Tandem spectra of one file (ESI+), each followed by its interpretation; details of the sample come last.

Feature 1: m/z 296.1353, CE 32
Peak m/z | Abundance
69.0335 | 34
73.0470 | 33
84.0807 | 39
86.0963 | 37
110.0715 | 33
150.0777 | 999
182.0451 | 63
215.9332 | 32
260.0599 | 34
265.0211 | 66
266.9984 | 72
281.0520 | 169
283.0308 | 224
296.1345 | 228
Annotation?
Mass differences fit C6H10O4 to 150.0777. Ranked ion formulas (unconfirmed): C12H18N5O4+ 0.76. Top candidate: [M+H]+ of C12H17N5O4. Under C12H18N5O4+: main product ions: 182.0451 C8H8NO4+, 150.0777 C6H8N5+. RT = 289 s

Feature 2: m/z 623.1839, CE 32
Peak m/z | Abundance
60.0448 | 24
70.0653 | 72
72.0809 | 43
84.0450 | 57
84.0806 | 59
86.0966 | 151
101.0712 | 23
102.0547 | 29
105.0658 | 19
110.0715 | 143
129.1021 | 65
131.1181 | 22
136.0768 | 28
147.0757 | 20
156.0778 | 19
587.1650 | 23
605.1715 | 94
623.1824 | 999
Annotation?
Ranked ion formulas (unconfirmed): C25H26F3N8O8+ 1.00. Top candidate: [M+H]+ of C25H25F3N8O8. Under C25H26F3N8O8+: fragments: 605.1715 C25H24F3N8O7+, 147.0757 C5H11N2O3+, 131.1181 C6H15N2O+, 129.1021 C6H13N2O+, 110.0715 C5H8N3+, 105.0658 C3H9N2O2+, 102.0547 C4H8NO2+, 101.0712 C4H9N2O+, 86.0966 C5H12N+, 84.0806 C5H10N+, 84.0450 C4H6NO+, 72.0809 C4H10N+, 70.0653 C4H8N+, 60.0448 C2H6NO+. The spectrum may be mixed. RT = 292 s

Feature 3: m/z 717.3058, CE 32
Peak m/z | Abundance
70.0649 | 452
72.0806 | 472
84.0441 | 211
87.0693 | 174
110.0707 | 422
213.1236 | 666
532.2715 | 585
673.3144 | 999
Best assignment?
Fragments with one fitting formula: 84.0441 C4H6NO+, 72.0806 C4H10N+, 70.0649 C4H8N+. Often a marker: 84.0441 (glutamate or glutamine fragment), 70.0649 (proline immonium); isomers are possible. RT = 290 s

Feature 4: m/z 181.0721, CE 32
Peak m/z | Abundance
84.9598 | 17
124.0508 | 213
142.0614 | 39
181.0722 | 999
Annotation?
[M+H]+ of C7H8N4O2, probably Theophylline, Cn1c(=O)c2[nH]cnc2n(C)c1=O. RT = 293 s.
Ranked candidates for C7H8N4O2 [M+H]+: Theophylline, Cn1c(=O)c2[nH]cnc2n(C)c1=O: 0.78; Paraxanthine, Cn1c(O)nc2ncn(C)c2c1=O: 0.04; something else: 0.18
Peak formulas, by exact mass: 181.0722 = precursor; 142.0614 = C5H8N3O2+ (C2HN lost); 124.0508 = C5H6N3O+ (C2H3NO lost)

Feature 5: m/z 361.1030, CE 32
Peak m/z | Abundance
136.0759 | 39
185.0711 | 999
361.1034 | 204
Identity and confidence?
Ion formula probably C17H17N2O7+. The spectrum may be mixed. RT = 293 s.
Ranked candidates for C17H16N2O7 [M+H]+: O=C(O)C1OC(Oc2ccc3ccc4[nH]cnc4c3c2)C(O)C(O)C1O (in silico): 0.09; O=C(O)C1OC(Oc2ccc3c(c2)Cc2ccnnc2-3)C(O)C(O)C1O (in silico): 0.05; something else: 0.86
Peak formulas, by exact mass: 361.1034 = precursor; 185.0711 = C11H9N2O+

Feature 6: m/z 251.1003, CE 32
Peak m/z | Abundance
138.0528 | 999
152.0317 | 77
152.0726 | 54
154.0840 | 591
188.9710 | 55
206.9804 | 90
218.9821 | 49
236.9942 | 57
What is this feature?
Likely formula C10H16N2O4 ([M+Na]+, ion C10H16N2NaO4+). Likely class: Carboxylic acids and derivatives. The spectrum may be mixed. RT = 292 s.
Peak formulas, by exact mass: 154.0840 = C6H13NNaO2+ (C4H3NO2 lost); 152.0317 = C5H7NNaO3+ (C5H9NO lost); 138.0528 = C5H9NNaO2+

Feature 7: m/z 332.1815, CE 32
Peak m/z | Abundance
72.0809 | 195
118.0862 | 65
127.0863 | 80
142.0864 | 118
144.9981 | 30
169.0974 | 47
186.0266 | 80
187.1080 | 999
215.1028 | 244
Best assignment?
Tentatively Asp-Val-Val, CC(C)C(NC(=O)C(NC(=O)C(N)CC(=O)O)C(C)C)C(=O)O or a related isomer (C14H25N3O6, [M+H]+). RT = 297 s.
Ranked candidates for C14H25N3O6 [M+H]+: Asp-Val-Val, CC(C)C(NC(=O)C(NC(=O)C(N)CC(=O)O)C(C)C)C(=O)O: 0.61; something else: 0.39
Peak formulas, by exact mass: 215.1028 = C9H15N2O4+; 187.1080 = C8H15N2O3+; 169.0974 = C8H13N2O2+; 142.0864 = C7H12NO2+; 127.0863 = C6H11N2O+; 118.0862 = C5H12NO2+; 72.0809 = C4H10N+

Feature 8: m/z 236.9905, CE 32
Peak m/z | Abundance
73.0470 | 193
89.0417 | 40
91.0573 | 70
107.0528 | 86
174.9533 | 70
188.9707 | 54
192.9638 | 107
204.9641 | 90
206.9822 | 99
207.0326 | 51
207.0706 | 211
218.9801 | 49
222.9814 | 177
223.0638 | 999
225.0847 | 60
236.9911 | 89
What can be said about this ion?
Likely siloxane background ion. The spectrum may be mixed. RT = 295 s

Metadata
Source: Homo sapiens
Mass spectrometer: Thermo Q Exactive HF-X Orbitrap
Preparation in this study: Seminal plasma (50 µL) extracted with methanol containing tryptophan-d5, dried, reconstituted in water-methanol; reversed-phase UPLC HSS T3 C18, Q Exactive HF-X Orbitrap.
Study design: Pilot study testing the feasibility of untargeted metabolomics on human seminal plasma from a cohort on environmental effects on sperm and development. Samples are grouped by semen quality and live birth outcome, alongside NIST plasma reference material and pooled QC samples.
Clinical group: low semen quality
Material: seminal plasma
Birth outcome: Live birth
Dataset: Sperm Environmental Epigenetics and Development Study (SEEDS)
